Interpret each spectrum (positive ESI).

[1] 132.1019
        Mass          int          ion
      41.042          345
      43.055          221      C3H7+
      44.052          685
      45.034           90     C2H5O+
      55.059          100
      57.058          152
      69.071          653      C5H9+
      72.940          460
      86.095          999    C5H12N+
      87.045           42    C4H7O2+
ID: Tentatively Leucine, CC(C)CC(N)C(=O)O or a related isomer (C6H13NO2, [M+H]+). Class: Carboxylic acids and derivatives. Confidence 0.62. Retention time: 62 s.
Ranked candidates for C6H13NO2 [M+H]+: Leucine, CC(C)CC(N)C(=O)O, p=0.62; Isoleucine, CCC(C)C(N)C(=O)O, p=0.13; not listed, p=0.25

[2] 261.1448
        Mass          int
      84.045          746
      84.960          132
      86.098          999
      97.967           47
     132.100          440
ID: Ion formula C11H21N2O5+; adduct and structure open. This scan alone may not settle the call. Retention time: 128 s.

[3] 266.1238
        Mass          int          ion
     118.040           54    C6H4N3+
     119.031           54
     133.052           76    C6H5N4+
     147.069           90
     174.051           66
     175.062          219   C8H7N4O+
     191.053           92
     203.048          142
     203.064          177
     206.104          238  C9H12N5O+
     217.096          220
     234.099          999 C10H12N5O2+
     266.122          647 C11H16N5O3+ precursor
ID: C11H16N5O3+; most likely C11H15N5O3 as [M+H]+. No structure assigned. Confidence 0.79. Retention time: 130 s.

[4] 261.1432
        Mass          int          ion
      56.966           63
      84.045          729    C4H6NO+
      84.960           77
      85.028           97    C4H5O2+
      86.097          999    C5H12N+
     113.028           45
     118.942           69
     130.048          240
     132.098          338
     152.105          117
     170.114           55
     198.112          296 C10H16NO3+
     243.129           98
     244.110          197
ID: Tentatively gamma-Glutamylleucine, CC(C)CC(NC(=O)CCC(N)C(=O)O)C(=O)O or a related isomer (C11H20N2O5, [M+H]+). Class: Carboxylic acids and derivatives. This scan alone may not settle the call. Confidence 0.53. Retention time: 130 s.
Ranked candidates for C11H20N2O5 [M+H]+: gamma-Glutamylleucine, CC(C)CC(NC(=O)CCC(N)C(=O)O)C(=O)O, p=0.35; gamma-Glu-Ile, CCC(C)C(NC(=O)CCC(N)C(=O)O)C(=O)O, p=0.18; Glu-Leu, CC(C)CC(NC(=O)C(N)CCC(=O)O)C(=O)O, p=0.05; 2-[[(4S)-4-amino-4-carboxybutanoyl]amino]hexanoic acid, CCCCC(NC(=O)CCC(N)C(=O)O)C(=O)O, p=0.03; not listed, p=0.39

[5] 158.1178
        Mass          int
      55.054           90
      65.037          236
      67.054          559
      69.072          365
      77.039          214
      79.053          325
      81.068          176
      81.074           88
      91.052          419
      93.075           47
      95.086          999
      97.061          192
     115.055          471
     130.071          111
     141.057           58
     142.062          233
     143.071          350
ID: Best ion formula, uncertain: C8H16NO2+. This ion alone may not settle the call. Retention time: 134 s.

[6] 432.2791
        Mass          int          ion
      89.061          300    C4H9O2+
     133.085          366   C6H13O3+
     177.114          220   C8H17O4+
     327.202          200  C14H31O8+
     415.249          999
     415.279           56
ID: Ion formula C18H42NO10+; adduct and structure open. Class: Organooxygen compounds. Confidence 1.00. Retention time: 137 s.

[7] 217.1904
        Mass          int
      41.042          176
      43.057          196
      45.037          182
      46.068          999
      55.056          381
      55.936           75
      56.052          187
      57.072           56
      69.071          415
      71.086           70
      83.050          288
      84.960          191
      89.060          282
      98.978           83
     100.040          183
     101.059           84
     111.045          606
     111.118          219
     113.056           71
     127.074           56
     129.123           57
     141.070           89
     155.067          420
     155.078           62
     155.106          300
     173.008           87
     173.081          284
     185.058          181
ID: By mass alone: 111.118 C8H15+, 89.060 C4H9O2+, 71.086 C5H11+, 69.071 C5H9+. Formula: undetermined. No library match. Retention time: 162 s.

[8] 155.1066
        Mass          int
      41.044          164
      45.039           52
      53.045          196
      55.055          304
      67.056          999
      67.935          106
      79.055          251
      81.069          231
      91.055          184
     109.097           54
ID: Ion formula C9H15O2+; adduct and structure open. This scan alone may not settle the call. Much of the strong signal is not assigned to this ion. Retention time: 166 s.

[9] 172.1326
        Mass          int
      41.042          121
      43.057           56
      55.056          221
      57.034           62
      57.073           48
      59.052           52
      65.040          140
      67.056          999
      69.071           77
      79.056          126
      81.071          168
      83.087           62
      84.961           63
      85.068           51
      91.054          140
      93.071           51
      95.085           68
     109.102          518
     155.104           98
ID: Ion formula C9H18NO2+; adduct and structure open. This scan alone may not settle the call. Much of the strong signal is not assigned to this ion. Retention time: 167 s.

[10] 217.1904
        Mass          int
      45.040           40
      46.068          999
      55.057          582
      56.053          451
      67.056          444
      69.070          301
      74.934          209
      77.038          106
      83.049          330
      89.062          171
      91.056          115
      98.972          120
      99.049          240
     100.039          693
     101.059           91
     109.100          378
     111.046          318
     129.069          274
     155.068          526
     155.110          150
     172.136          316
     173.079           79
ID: By mass alone: 69.070 C5H9+. Formula: undetermined. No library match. Retention time: 167 s.

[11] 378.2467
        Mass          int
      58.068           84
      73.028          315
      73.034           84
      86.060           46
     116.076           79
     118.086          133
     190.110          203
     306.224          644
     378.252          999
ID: Best ion formula, uncertain: C18H36NO7+. This scan alone may not settle the call. Retention time: 167 s.

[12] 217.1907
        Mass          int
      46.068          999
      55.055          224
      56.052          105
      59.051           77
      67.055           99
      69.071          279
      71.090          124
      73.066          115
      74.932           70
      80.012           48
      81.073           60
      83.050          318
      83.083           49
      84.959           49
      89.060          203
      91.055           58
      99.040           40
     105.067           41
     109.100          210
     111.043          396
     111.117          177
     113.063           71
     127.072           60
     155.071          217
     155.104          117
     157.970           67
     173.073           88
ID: By mass alone: 111.117 C8H15+, 89.060 C4H9O2+, 73.066 C4H9O+, 69.071 C5H9+, 55.055 C4H7+. Formula: undetermined. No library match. Retention time: 168 s.

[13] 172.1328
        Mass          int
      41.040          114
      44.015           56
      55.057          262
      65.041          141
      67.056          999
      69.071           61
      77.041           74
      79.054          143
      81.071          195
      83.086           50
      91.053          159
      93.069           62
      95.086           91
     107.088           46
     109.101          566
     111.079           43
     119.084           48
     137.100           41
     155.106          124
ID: Ion formula C9H18NO2+; adduct and structure open. Much of the strong signal is not assigned to this ion. Retention time: 169 s.

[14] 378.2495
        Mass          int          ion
      45.035            9
      58.066           14     C3H8N+
      58.071           21
      73.028          180    C3H5O2+
     118.091           31
     190.098           26
     190.110          129
     306.226          131 C15H32NO5+
     337.058           52
     378.249          999 C18H36NO7+ precursor
ID: Best ion formula, uncertain: C18H36NO7+. Confidence 0.83. Retention time: 169 s.

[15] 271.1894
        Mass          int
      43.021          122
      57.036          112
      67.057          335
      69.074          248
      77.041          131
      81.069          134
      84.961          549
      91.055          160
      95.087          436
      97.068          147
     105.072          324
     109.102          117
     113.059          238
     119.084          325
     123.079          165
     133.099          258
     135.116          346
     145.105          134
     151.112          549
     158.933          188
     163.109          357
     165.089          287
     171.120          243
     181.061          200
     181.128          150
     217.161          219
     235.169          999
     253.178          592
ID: Best ion formula, uncertain: C15H27O4+. Retention time: 173 s.

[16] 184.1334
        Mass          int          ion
      43.023           45
      44.017           51
      55.057          201
      57.035          276
      65.040           49      C5H5+
      67.056          292
      71.014           61    C3H3O2+
      71.953          228
      77.039          415      C6H5+
      79.054          793      C6H7+
      81.034          119     C5H5O+
      81.071          155      C6H9+
      83.049          157     C5H7O+
      84.959          455
      91.055          389      C7H7+
      93.071          646      C7H9+
      95.085          114     C7H11+
     101.950          999
     105.068          133      C8H9+
     107.051           95
     107.085          148     C8H11+
     121.102          340     C9H13+
     128.067           52
     129.073           52
     131.087           79
     139.110           63    C9H15O+
     149.098          164   C10H13O+
     167.109           89
ID: Ion formula C10H18NO2+; adduct and structure open. Confidence 0.98. Retention time: 186 s.

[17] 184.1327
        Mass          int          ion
      53.042           58
      55.058           89
      55.958           97
      57.036          128
      67.056          253
      69.072           99
      71.014          117    C3H3O2+
      71.953          245
      77.040          227      C6H5+
      79.055          670      C6H7+
      81.070           54      C6H9+
      83.048          118     C5H7O+
      84.960          184
      91.054          342      C7H7+
      93.071          298      C7H9+
      95.088          146
      97.068           79
     101.950          999
     105.068          265
     107.047          124
     107.086          185     C8H11+
     119.085          293     C9H11+
     121.101          340     C9H13+
     125.095           45    C8H13O+
     129.069           91
     131.084          125    C10H11+
     149.100           97
     168.081           77
ID: Ion formula C10H18NO2+; adduct and structure open. Confidence 0.98. Retention time: 187 s.

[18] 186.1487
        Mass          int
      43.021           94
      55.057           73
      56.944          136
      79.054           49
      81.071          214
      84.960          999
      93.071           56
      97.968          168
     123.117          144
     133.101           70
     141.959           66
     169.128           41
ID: Ion formula C10H20NO2+; adduct and structure open. Much of the strong signal is not assigned to this ion. Retention time: 187 s.

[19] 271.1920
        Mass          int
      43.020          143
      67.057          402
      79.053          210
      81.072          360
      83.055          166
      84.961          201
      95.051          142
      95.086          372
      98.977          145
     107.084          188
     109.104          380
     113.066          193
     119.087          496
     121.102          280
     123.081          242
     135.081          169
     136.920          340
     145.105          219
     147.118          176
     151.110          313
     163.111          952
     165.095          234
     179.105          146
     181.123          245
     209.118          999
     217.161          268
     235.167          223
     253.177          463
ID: Best ion formula, uncertain: C15H27O4+. Retention time: 189 s.

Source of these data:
Source given for the study: unidentified soil organisms
MS platform: TripleTOF 5600
Material: soil
Method: positive mode, TripleTOF 5600
Data set: Nitrogen deposition soil samples
Tags: untargeted soil metabolomics
Repository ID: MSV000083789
